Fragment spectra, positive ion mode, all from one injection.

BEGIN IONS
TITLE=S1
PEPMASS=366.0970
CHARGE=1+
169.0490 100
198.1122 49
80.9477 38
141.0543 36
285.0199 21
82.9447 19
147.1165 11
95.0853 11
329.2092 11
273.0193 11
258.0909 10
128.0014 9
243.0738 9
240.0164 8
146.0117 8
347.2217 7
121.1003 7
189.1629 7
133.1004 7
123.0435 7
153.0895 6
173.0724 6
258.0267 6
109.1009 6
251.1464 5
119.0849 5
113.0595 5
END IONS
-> By mass alone: 147.1165 C11H15+, 141.0543 C7H9O3+, 133.1004 C10H13+, 123.0435 C7H7O2+, 121.1003 C9H13+, 109.1009 C8H13+, 95.0853 C7H11+. Retention time: 72 s.

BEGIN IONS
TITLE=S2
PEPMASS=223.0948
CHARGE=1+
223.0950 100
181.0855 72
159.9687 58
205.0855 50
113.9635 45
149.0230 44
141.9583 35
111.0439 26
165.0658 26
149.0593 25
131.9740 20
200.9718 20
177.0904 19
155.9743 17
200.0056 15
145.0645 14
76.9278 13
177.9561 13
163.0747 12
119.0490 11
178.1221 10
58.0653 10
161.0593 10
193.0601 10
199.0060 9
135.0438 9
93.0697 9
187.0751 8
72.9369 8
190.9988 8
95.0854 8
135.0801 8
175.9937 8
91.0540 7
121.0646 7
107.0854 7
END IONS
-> Ion C12H15O4+, likely [M+H]+ of C12H14O4; structure open. Retention time: 71 s.

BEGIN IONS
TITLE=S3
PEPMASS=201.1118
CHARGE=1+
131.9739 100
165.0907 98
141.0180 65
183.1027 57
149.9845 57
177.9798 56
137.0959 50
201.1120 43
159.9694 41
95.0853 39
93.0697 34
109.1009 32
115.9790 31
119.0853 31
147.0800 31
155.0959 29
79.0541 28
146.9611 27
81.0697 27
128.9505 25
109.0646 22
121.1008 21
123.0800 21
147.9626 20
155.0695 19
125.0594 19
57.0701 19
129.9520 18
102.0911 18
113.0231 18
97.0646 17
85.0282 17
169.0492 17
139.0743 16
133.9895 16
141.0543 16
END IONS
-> The ion is C10H17O4+. A better scan would help confirm this. Retention time: 66 s.

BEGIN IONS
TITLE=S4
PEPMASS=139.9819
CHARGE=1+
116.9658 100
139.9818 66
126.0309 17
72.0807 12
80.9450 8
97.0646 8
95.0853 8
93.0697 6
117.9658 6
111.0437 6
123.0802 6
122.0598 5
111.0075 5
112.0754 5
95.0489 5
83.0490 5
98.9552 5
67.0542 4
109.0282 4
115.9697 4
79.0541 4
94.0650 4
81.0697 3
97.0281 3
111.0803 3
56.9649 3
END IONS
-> Not annotated. Retention time: 69 s.

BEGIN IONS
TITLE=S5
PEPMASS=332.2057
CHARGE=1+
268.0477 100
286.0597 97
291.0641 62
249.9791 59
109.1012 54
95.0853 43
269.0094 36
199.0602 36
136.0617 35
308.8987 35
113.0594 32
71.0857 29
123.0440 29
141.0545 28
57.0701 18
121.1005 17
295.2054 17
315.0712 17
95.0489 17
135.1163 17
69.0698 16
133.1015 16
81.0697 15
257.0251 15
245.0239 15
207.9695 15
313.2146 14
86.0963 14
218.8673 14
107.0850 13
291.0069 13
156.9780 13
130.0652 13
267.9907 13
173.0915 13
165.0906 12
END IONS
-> The ion is C16H30NO6+. A better scan would help confirm this. Retention time: 65 s.

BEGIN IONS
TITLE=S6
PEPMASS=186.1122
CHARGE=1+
57.0701 100 C4H9+
102.0911 92 C5H12NO+
102.0548 79 C4H8NO2+
85.0282 50 C4H5O2+
81.0697 50 C6H9+
121.1009 41
131.0175 30
167.1063 23
169.0494 18
93.0697 15 C7H9+
67.0542 15 C5H7+
123.1165 15
85.0646 14 C5H9O+
123.0802 11 C8H11O+
149.0957 11
79.0541 11 C6H7+
167.9973 9
125.0594 9 C7H9O2+
95.0854 9 C7H11+
122.1043 9
158.0524 8
157.0491 8
70.0651 8 C4H8N+
113.0230 7 C5H5O3+
127.0751 6 C7H11O2+
141.0543 6 C7H9O3+
82.0731 6
140.0231 6
168.1104 6
122.0118 5
97.0647 5 C6H9O+
139.1115 5
69.0698 5 C5H9+
109.0645 5 C7H9O+
140.0420 5
139.0387 5
END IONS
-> Ion C9H16NO3+, likely [M+H]+ of C9H15NO3; structure open. Retention time: 69 s.
Candidates for C9H15NO3 [M+H]+, with the chance of each: CC(=O)CC(=O)NC(=O)CC(C)C (in silico), p=0.07 | 2-methyl-N-(3-oxobutanoyl)butanamide, CCC(C)C(=O)NC(=O)CC(C)=O, p=0.06 | N-(3-oxobutanoyl)pentanamide, CCCCC(=O)NC(=O)CC(C)=O, p=0.04 | something else, p=0.83

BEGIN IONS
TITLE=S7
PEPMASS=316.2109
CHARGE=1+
216.1225 100 C10H18NO4+
316.2108 90 C16H30NO5+ (precursor)
176.0913 28 C7H14NO4+
159.0648 22 C7H11O4+
85.0646 8 C5H9O+
102.0911 7 C5H12NO+
217.1258 6
123.1165 5 C9H15+
115.0387 5 C5H7O3+
84.0806 5 C5H10N+
99.0438 3
144.0652 3
END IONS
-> [M+H]+ of C16H29NO5; best candidate, uncertain: COC(=O)CCC(=O)OCCN1C(C)(C)CC(O)CC1(C)C. Retention time: 67 s.
Candidates for C16H29NO5 [M+H]+, with the chance of each: COC(=O)CCC(=O)OCCN1C(C)(C)CC(O)CC1(C)C, p=0.66 | C=C(CC(=O)OC)OOCCN1C(C)(C)CC(O)CC1(C)C, p=0.06 | COC(=O)CCC(=O)OCCN1C(C)(C)CCC(O)C1(C)C, p=0.03 | something else, p=0.25

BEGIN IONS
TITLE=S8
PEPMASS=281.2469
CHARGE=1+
72.0807 100
97.1010 78 C7H13+
83.0853 75 C6H11+
69.0698 70 C5H9+
95.0853 51 C7H11+
81.0697 46 C6H9+
245.2258 43 C18H29+
109.1010 35 C8H13+
111.1165 33 C8H15+
263.2361 33 C18H31O+
57.0700 29 C4H9+
55.0544 28 C4H7+
133.1009 28 C10H13+
258.0912 25
147.1166 24 C11H15+
121.1010 22 C9H13+
67.0541 20 C5H7+
161.1322 19
135.1165 19 C10H15+
107.0853 19 C8H11+
149.1321 18 C11H17+
245.0800 18
119.0853 17 C9H11+
123.1166 17 C9H15+
93.0697 17 C7H9+
175.1480 17
249.1060 16
219.0650 15
71.0854 15 C5H11+
182.0808 15
163.1474 12 C12H19+
105.0696 12 C8H9+
165.1269 12 C11H17O+
137.1321 11 C10H17+
151.1113 11 C10H15O+
272.0803 11
END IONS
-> The ion is C18H33O2+. Retention time: 70 s.

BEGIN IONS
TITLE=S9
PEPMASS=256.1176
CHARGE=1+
88.0755 100 C4H10NO+
178.0412 36
256.1180 33 C12H18NO5+ (precursor)
130.0649 33 C9H8N+
95.0853 31 C7H11+
89.1072 27
121.1009 27 C9H13+
83.0853 27 C6H11+
57.0701 25 C4H9+
81.0698 25 C6H9+
229.0863 25
167.1428 23
69.0699 23 C5H9+
169.0490 19 C8H9O4+
72.0808 19 C4H10N+
239.0692 18
55.0544 17 C4H7+
211.0755 17
109.1010 16 C8H13+
71.0853 16 C5H11+
111.0801 15 C7H11O+
97.1008 15 C7H13+
107.0852 15 C8H11+
97.0645 15 C6H9O+
197.0798 15 C10H13O4+
95.0488 15 C6H7O+
149.1322 14 C11H17+
93.0696 14 C7H9+
109.0644 14 C7H9O+
143.0725 13 C10H9N+•
83.0487 13 C5H7O+
239.0909 12 C12H15O5+
201.0903 12
237.0748 12
99.0438 11 C5H7O2+
123.1164 11 C9H15+
END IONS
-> Ion formula probably C12H18NO5+. A better scan would help confirm this. Retention time: 66 s.

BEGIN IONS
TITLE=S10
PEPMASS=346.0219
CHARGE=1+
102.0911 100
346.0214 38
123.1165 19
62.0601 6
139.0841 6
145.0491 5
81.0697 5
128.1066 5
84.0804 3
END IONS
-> By mass alone: 145.0491 C6H9O4+, 123.1165 C9H15+, 102.0911 C5H12NO+, 81.0697 C6H9+, 62.0601 C2H8NO+. Retention time: 63 s.

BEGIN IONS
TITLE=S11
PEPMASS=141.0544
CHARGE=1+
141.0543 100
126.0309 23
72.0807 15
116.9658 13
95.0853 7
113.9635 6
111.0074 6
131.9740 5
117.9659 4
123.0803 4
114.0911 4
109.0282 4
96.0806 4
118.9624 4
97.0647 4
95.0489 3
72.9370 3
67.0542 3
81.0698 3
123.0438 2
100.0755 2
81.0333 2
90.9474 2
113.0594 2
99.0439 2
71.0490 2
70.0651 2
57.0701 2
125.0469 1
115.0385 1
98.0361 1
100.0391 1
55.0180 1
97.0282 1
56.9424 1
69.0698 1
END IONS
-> Ion C7H9O3+, likely [M+H]+ of C7H8O3; structure open. Retention time: 65 s.

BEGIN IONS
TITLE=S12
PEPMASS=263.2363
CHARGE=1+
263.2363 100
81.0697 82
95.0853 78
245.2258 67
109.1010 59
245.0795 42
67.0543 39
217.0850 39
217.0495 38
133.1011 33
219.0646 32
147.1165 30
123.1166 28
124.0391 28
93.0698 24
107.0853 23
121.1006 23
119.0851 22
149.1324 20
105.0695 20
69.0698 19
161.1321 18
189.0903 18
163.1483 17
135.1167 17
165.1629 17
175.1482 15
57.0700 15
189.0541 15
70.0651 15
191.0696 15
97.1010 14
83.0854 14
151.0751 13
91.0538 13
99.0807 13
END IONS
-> Precursor loses H2O to 245.2258. By mass alone: 165.1629 C12H21+, 163.1483 C12H19+, 161.1321 C12H17+, 149.1324 C11H17+, 147.1165 C11H15+, 135.1167 C10H15+, 133.1011 C10H13+, 123.1166 C9H15+, 121.1006 C9H13+, 119.0851 C9H11+, 109.1010 C8H13+, 107.0853 C8H11+, 105.0695 C8H9+, 99.0807 C6H11O+, 97.1010 C7H13+, 95.0853 C7H11+, 93.0698 C7H9+, 91.0538 C7H7+, 83.0854 C6H11+, 81.0697 C6H9+, 69.0698 C5H9+, 67.0543 C5H7+, 57.0700 C4H9+. Retention time: 65 s.

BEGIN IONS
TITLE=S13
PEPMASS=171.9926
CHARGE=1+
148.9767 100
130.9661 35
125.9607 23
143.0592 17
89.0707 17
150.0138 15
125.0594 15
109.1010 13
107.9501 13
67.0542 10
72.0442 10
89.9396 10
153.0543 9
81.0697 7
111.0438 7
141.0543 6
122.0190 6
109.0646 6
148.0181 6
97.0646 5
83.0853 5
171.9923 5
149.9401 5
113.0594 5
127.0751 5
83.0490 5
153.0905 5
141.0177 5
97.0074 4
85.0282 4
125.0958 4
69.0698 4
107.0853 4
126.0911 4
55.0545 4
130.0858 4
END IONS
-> Likely inorganic or metal-containing ion. Retention time: 65 s.

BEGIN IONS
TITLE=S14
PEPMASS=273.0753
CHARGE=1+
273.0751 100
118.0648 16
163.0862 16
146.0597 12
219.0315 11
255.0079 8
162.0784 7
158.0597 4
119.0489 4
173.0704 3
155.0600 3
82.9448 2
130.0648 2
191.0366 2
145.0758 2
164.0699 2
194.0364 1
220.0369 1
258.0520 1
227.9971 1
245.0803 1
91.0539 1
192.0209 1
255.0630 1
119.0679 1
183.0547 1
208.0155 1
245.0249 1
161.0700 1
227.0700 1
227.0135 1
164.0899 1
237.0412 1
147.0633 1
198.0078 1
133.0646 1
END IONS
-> Probably not a sample metabolite as such: calcium adduct ion, CaC9H17N2O5+. Retention time: 69 s.

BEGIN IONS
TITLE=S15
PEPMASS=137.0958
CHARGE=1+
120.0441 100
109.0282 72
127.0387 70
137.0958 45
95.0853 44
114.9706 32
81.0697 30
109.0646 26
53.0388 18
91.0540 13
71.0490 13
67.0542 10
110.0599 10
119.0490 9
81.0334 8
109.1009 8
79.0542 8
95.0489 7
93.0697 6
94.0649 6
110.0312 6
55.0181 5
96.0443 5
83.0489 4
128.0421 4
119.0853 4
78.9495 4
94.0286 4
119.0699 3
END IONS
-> The ion is C9H13O+. Retention time: 64 s.

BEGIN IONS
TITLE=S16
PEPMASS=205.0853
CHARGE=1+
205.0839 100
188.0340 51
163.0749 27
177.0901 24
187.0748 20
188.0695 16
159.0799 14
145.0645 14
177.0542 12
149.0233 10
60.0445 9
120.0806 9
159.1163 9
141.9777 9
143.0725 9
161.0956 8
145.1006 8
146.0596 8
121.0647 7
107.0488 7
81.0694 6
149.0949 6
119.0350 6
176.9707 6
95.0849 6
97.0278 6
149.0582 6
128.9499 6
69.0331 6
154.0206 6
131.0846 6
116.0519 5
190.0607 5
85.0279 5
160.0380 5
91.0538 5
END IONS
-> Precursor loses H2O to 187.0748, CO to 177.0901, C2H2O to 163.0749, CH2O2 to 159.0799. By mass alone: 145.1006 C11H13+, 131.0846 C10H11+, 121.0647 C8H9O+, 107.0488 C7H7O+, 97.0278 C5H5O2+, 95.0849 C7H11+, 91.0538 C7H7+, 85.0279 C4H5O2+, 81.0694 C6H9+, 69.0331 C4H5O+, 60.0445 C2H6NO+. Retention time: 73 s.

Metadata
Species named by the depositors: Alternaria
Acquired on: Q Exactive
Time: 3 weeks
Extract: ethyl acetate
Material: fungal culture extract
Method: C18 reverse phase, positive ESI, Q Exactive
Title: Chemical and Genetic Fungal Diversity
MassIVE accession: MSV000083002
